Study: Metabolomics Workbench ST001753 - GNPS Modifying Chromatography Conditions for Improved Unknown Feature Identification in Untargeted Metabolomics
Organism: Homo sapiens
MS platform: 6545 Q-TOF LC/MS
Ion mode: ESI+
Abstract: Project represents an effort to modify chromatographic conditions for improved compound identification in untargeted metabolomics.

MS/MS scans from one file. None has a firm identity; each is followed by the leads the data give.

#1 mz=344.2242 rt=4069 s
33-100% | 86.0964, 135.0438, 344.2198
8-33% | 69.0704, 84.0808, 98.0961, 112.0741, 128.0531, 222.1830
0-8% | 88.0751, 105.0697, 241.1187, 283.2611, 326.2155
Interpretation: Formula candidates: C18H34NO3S+ (54% of fragment height). If right, neutral C18H33NO3S, [M+H]+. If C18H34NO3S+: assigned ions: 135.0438 C8H7O2+, 128.0531 C6H10NS+, 105.0697 C8H9+, 98.0961 C6H12N+, 88.0751 C4H10NO+, 86.0964 C5H12N+, 84.0808 C5H10N+, 69.0704 C5H9+.

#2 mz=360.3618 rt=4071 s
33-100% | 119.0855 [C9H11+]
8-33% | 240.2671 [C16H34N+], 360.3611 [C25H46N+ (precursor)]
0-8% | 58.0657 [C3H8N+]
Interpretation: Tentatively (4-ethylphenyl)methyl-dimethyl-tetradecylazanium, CCCCCCCCCCCCCC[N+](C)(C)Cc1ccc(CC)cc1 or a related isomer (C25H46N, [M]+). Class: Benzene and substituted derivatives. Estimated probability 0.62.
Possible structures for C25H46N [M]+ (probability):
- 0.62 (4-ethylphenyl)methyl-dimethyl-tetradecylazanium, CCCCCCCCCCCCCC[N+](C)(C)Cc1ccc(CC)cc1
- 0.38 none of these

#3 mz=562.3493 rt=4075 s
33-100% | 104.1069 [C5H14NO+], 503.2733 [C23H45NaO8P+], 562.3466 [C26H54NNaO8P+ (precursor)]
8-33% | 504.2704 [C22H44NNaO8P+]
Interpretation: A weak lead: LPC 18:0;O, C26H54NO8P, [M+Na]+. Estimated probability 0.85.

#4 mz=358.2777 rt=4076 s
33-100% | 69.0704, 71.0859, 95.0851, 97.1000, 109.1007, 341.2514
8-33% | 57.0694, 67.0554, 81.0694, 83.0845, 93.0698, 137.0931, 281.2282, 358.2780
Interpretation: Mass differences fit NH3 to 341.2514. Small ions: 109.1007 C8H13+, 95.0851 C7H11+, 93.0698 C7H9+, 81.0694 C6H9+, 71.0859 C5H11+, 57.0694 C4H9+.

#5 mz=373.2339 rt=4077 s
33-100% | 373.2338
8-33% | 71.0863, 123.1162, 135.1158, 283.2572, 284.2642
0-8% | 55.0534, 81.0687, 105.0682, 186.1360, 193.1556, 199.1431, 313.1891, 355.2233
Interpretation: Best ion formula, uncertain: C21H34NaO4+.

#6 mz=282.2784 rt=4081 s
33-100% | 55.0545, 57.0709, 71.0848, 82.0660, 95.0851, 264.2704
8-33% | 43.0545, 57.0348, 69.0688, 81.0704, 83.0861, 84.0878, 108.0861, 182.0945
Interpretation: Ion formula C18H36NO+; adduct and structure open.

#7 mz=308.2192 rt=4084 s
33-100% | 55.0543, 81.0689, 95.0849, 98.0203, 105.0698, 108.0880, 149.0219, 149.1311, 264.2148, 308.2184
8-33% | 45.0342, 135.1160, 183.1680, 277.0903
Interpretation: Small ions: 135.1160 C10H15+, 105.0698 C8H9+, 95.0849 C7H11+, 55.0543 C4H7+.

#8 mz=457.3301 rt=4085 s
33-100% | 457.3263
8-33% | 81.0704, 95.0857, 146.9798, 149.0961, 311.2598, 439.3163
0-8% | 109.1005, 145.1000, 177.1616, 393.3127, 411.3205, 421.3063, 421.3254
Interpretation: Mass differences fit CH2O2 + H2O to 393.3127. Small ions: 149.0961 C10H13O+, 109.1005 C8H13+, 95.0857 C7H11+.

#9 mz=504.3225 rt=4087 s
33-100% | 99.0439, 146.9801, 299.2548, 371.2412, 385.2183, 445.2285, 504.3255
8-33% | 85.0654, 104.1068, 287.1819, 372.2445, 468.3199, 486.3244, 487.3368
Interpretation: Small ions: 104.1068 C5H14NO+, 99.0439 C5H7O2+. Possible markers: 104.1068 (choline).

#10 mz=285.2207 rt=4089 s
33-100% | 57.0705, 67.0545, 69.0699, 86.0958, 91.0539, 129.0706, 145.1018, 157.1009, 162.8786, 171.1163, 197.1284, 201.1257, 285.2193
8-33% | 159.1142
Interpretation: Small ions: 171.1163 C13H15+, 157.1009 C12H13+, 91.0539 C7H7+, 69.0699 C5H9+, 67.0545 C5H7+. Possible markers: 91.0539 (benzyl or tropylium).

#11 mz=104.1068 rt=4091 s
33-100% | 60.0815 [C3H10N+], 104.1064 [C5H14NO+ (precursor)]
8-33% | 45.0342 [C2H5O+], 45.0577, 58.0660 [C3H8N+]
0-8% | 44.0488 [C2H6N+], 59.0730
Interpretation: Best ion formula, uncertain: C5H14NO+. The call may need more than this one scan. Estimated probability 0.70.

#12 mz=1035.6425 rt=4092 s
33-100% | 518.3220 [C26H49NO7P+], 1035.6385 [C52H97N2O14P2+ (precursor)]
0-8% | 104.1069 [C5H14NO+], 184.0724 [C5H15NO4P+], 519.3257, 540.3074, 621.4216
Interpretation: Best ion formula, uncertain: C52H97N2O14P2+. Class: Glycerophospholipids. Estimated probability 0.76.

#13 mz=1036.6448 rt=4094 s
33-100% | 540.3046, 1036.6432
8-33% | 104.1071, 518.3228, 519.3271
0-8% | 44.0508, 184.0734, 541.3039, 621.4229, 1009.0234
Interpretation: Best ion formula, uncertain: C52H97N2O14P2+. What was isolated is the M+1 isotope of that ion. Estimated probability 0.75.

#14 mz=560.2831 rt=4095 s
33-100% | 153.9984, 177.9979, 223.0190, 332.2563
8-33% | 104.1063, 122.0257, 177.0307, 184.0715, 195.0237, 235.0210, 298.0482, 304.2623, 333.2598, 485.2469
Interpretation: Small ions: 104.1063 C5H14NO+. Possible markers: 104.1063 (choline).

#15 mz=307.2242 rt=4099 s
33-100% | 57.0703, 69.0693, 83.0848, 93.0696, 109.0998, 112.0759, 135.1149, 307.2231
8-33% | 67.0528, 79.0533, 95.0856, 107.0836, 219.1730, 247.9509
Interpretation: Small ions: 95.0856 C7H11+, 93.0696 C7H9+, 83.0848 C6H11+, 69.0693 C5H9+, 57.0703 C4H9+.

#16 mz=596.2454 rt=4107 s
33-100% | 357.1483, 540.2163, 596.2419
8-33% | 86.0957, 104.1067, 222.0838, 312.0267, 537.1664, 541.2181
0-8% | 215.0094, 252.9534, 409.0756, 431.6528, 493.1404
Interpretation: Small ions: 104.1067 C5H14NO+, 86.0957 C5H12N+. Possible markers: 104.1067 (choline), 86.0957 (leucine or isoleucine immonium).

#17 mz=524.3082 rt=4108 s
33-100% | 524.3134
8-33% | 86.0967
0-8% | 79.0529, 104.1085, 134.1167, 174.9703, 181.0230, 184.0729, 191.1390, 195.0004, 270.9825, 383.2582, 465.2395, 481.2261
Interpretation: Small ions: 134.1167 C6H16NO2+, 86.0967 C5H12N+.

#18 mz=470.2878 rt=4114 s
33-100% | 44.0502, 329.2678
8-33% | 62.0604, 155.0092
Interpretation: Mass differences fit C2H8NO4P to 329.2678. Small ions: 62.0604 C2H8NO+.

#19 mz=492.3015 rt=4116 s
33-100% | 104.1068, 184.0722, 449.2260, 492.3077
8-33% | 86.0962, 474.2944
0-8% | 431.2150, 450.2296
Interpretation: Small ions: 104.1068 C5H14NO+, 86.0962 C5H12N+. Possible markers: 104.1068 (choline).

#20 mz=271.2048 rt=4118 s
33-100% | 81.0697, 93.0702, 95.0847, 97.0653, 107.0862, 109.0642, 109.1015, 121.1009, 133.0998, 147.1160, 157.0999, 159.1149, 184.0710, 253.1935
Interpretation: Mass differences fit H2O to 253.1935. Small ions: 147.1160 C11H15+, 121.1009 C9H13+, 109.1015 C8H13+, 95.0847 C7H11+, 93.0702 C7H9+, 81.0697 C6H9+.

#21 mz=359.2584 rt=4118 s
33-100% | 55.0546 [C4H7+], 57.0333 [C3H5O+], 67.0541 [C5H7+], 81.0694 [C6H9+], 91.0530 [C7H7+], 93.0699 [C7H9+], 95.0854 [C7H11+], 105.0695 [C8H9+], 117.0709, 119.0834, 133.1010 [C10H13+], 359.2620
8-33% | 79.0540 [C6H7+], 264.2383
Interpretation: Best ion formula, uncertain: C23H35O3+. Estimated probability 0.80.

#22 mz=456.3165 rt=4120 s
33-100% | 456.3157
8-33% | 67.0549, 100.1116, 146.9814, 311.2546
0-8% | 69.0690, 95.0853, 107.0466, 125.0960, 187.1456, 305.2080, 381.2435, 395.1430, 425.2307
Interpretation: Small ions: 125.0960 C8H13O+, 100.1116 C6H14N+, 95.0853 C7H11+.

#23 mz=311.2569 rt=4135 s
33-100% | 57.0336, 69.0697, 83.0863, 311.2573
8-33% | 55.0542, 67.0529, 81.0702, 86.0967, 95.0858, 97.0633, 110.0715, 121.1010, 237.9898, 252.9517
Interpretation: Small ions: 121.1010 C9H13+, 95.0858 C7H11+, 86.0967 C5H12N+, 81.0702 C6H9+, 69.0697 C5H9+, 57.0336 C3H5O+, 55.0542 C4H7+. Possible markers: 86.0967 (leucine or isoleucine immonium).

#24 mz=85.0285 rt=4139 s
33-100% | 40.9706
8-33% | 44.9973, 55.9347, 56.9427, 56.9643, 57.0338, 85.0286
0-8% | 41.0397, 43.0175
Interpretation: Best ion formula, uncertain: C4H5O2+. The call may need more than this one scan. Much of the strong signal is not assigned to this ion.

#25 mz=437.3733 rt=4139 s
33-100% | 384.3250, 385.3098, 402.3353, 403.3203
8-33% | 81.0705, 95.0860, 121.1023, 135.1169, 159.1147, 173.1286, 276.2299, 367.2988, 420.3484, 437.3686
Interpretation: Formula candidates: C26H49N2O3+ (34% of fragment height). If right, neutral C26H48N2O3, [M+H]+. If C26H49N2O3+: main product ions: 402.3353 C26H44NO2+, 384.3250 C26H42NO+, 173.1286 C8H17N2O2+, 135.1169 C10H15+, 95.0860 C7H11+, 81.0705 C6H9+. Mass differences fit H2O + NH3 to 402.3353.

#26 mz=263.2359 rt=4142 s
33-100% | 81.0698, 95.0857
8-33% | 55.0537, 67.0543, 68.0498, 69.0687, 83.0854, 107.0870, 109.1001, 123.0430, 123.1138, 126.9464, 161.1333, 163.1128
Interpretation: Ion formula C18H31O+; adduct and structure open.

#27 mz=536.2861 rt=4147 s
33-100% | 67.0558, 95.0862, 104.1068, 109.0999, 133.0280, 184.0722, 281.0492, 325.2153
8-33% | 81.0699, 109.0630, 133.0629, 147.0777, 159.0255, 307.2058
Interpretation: Small ions: 104.1068 C5H14NO+, 81.0699 C6H9+. Possible markers: 104.1068 (choline).

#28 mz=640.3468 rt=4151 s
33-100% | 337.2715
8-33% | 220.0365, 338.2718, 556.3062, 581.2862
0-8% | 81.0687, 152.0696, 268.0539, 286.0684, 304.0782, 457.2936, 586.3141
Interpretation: C29H55NO12P+; most likely C29H54NO12P as [M+H]+. No structure assigned.

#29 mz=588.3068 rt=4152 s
33-100% | 104.1066 [C5H14NO+], 529.2315 [C27H39NaO7P+]
8-33% | 86.0957 [C5H12N+], 588.3033 [C30H48NNaO7P+ (precursor)]
0-8% | 105.1094, 146.9798, 530.2329
Interpretation: A weak lead: LPC 22:7, C30H48NO7P, [M+Na]+. Estimated probability 0.57.
